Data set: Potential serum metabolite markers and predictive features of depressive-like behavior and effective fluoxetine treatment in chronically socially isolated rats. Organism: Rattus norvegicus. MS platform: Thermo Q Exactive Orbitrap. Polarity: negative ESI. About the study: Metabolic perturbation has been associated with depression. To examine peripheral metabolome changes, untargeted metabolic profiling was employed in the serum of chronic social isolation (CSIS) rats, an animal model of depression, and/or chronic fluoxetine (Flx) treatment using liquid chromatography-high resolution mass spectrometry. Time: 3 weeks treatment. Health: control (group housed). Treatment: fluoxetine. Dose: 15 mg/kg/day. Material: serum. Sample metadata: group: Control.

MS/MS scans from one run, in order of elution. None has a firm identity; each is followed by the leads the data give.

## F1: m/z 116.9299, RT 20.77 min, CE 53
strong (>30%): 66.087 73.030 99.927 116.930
Likely inorganic or metal-containing ion. A better scan would help confirm this. Estimated probability 0.78. The spectrum may be mixed.

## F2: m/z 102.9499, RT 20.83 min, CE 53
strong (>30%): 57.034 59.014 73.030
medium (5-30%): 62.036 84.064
No formula scored well. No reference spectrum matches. The spectrum may be mixed.

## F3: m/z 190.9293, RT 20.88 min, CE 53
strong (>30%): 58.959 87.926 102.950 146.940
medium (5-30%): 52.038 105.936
Likely inorganic or metal-containing ion. Estimated probability 0.80.

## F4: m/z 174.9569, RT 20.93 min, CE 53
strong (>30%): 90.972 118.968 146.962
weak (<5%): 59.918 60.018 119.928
Probably not a sample metabolite as such: calcium adduct ion, CaC3H3O6-. Estimated probability 0.89.

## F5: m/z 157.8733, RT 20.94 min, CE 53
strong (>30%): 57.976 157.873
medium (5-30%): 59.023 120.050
Likely inorganic or metal-containing ion. A better scan would help confirm this. Estimated probability 0.78.

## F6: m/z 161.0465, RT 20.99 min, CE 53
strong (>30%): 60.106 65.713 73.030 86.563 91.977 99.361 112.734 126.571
Ion formula probably C7H5N4O-. A better scan would help confirm this. The spectrum may be mixed.

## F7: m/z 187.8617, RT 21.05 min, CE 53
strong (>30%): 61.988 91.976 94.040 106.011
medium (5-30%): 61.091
Likely inorganic or metal-containing ion. A better scan would help confirm this. Estimated probability 0.78.

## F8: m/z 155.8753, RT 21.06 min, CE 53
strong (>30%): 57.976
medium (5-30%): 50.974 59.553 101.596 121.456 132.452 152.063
Likely inorganic or metal-containing ion. Estimated probability 0.80.

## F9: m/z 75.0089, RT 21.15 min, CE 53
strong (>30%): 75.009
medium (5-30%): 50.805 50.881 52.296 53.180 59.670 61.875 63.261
Ion formula probably C2H3O3-. A better scan would help confirm this.

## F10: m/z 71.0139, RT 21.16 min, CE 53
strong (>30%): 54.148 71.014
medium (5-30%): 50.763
Ion formula probably C3H3O2-. This ion alone may not settle the call.

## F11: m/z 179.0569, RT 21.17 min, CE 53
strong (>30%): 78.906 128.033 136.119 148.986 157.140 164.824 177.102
Ion formula probably C7H7N4O2-. This ion alone may not settle the call. Some main peaks are unassigned, so the spectrum may be mixed. The spectrum may be mixed.

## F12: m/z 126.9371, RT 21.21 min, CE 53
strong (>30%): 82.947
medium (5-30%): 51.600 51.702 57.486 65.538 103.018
Likely inorganic or metal-containing ion. A better scan would help confirm this. Estimated probability 0.78.

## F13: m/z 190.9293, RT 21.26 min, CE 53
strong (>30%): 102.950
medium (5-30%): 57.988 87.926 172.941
Likely inorganic or metal-containing ion. Estimated probability 0.65.

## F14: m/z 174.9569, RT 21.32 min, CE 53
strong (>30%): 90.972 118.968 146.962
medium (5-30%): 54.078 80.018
Probably not a sample metabolite as such: calcium adduct ion, CaC3H3O6-. Estimated probability 0.89.

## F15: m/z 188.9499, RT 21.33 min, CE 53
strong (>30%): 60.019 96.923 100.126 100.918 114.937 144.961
Likely inorganic or metal-containing ion. Estimated probability 0.65.
